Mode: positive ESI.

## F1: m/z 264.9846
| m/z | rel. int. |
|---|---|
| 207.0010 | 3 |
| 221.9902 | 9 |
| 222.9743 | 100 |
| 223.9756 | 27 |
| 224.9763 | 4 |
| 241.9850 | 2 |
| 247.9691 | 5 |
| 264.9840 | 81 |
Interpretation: Likely inorganic or metal-containing ion. Confidence 0.80. It comes off at 82.8 min.

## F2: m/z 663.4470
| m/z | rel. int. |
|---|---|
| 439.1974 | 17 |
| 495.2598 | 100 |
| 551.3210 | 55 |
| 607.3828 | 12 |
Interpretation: Mass differences fit C4H8 to 607.3828. Tentative formulas, best first: C38H63O9+ (score 0.79, explains 100%). Top candidate: [M+H]+ of C38H62O9. Under C38H63O9+: assigned ions: 607.3828 C34H55O9+, 551.3210 C30H47O9+, 495.2598 C26H39O9+, 439.1974 C22H31O9+. It comes off at 83.6 min.

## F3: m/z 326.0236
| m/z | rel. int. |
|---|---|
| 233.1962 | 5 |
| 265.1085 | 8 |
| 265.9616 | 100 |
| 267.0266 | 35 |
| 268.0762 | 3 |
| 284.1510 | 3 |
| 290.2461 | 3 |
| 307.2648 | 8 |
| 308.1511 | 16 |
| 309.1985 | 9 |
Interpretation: Likely inorganic or metal-containing ion. A better scan would help confirm this. Confidence 0.78. It comes off at 83.8 min.

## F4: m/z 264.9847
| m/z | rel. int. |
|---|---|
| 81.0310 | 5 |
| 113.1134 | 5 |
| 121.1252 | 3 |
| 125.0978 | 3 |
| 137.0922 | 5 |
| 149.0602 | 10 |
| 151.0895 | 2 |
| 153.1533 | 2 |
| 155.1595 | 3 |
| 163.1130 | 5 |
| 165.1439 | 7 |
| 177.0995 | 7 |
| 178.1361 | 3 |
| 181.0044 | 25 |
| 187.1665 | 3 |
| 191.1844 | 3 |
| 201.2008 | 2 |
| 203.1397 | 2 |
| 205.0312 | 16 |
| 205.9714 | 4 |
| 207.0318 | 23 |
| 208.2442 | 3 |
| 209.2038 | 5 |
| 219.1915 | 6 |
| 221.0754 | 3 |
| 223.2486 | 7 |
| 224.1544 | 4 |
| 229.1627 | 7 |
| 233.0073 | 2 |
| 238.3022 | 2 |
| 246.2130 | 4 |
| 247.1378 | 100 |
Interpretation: Likely inorganic or metal-containing ion. A better scan would help confirm this. Confidence 0.78. It comes off at 83.8 min.

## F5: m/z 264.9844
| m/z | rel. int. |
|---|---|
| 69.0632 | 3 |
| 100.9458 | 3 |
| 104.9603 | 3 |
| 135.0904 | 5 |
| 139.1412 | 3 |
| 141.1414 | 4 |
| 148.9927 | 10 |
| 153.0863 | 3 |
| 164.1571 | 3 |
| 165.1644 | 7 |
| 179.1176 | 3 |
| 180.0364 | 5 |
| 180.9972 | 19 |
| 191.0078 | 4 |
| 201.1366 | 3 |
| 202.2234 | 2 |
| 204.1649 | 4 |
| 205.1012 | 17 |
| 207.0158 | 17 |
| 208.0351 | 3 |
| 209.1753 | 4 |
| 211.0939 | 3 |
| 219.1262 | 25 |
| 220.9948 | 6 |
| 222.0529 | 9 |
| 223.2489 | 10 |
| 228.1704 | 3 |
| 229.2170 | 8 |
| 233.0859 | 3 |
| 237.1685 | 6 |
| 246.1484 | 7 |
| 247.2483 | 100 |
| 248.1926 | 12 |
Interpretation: Likely inorganic or metal-containing ion. A better scan would help confirm this. Confidence 0.78. It comes off at 84.8 min.

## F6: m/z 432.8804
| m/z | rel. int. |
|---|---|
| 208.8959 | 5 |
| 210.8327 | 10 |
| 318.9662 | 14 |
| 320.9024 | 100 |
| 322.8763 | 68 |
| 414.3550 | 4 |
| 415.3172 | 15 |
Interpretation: Likely inorganic or metal-containing ion. A better scan would help confirm this. Confidence 0.76. It comes off at 84.9 min.

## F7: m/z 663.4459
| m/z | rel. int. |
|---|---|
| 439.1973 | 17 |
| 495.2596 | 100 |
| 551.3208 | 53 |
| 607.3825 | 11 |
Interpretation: Mass differences fit C4H8 to 607.3825. Tentative formulas, best first: C38H63O9+ (score 0.72, explains 100%). Top candidate: [M+H]+ of C38H62O9. Under C38H63O9+: fragment formulas: 607.3825 C34H55O9+, 551.3208 C30H47O9+, 495.2596 C26H39O9+, 439.1973 C22H31O9+. It comes off at 85.7 min.

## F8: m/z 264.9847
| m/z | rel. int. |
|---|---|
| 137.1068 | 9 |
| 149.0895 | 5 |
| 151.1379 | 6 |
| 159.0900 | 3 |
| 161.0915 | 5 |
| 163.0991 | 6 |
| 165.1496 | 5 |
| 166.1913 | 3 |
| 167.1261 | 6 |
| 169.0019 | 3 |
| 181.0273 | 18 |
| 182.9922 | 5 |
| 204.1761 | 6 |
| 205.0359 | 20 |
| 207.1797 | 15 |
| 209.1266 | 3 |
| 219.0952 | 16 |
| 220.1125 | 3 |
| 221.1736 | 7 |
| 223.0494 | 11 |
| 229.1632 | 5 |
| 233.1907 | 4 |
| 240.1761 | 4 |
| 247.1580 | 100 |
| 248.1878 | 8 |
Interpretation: Likely inorganic or metal-containing ion. A better scan would help confirm this. Confidence 0.78. It comes off at 85.8 min.

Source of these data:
Organism: Homo sapiens
MS platform: LTQ Orbitrap Velos
Study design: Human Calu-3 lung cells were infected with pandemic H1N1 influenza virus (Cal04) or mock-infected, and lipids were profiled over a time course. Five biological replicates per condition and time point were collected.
Strain: Calu-3
Extract: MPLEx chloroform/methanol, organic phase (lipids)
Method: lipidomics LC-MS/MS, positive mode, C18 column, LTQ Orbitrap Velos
Time: 24 h
Material: cultured lung cells, lipid extract
Treatment: pandemic H1N1 influenza virus (Cal04)
Study: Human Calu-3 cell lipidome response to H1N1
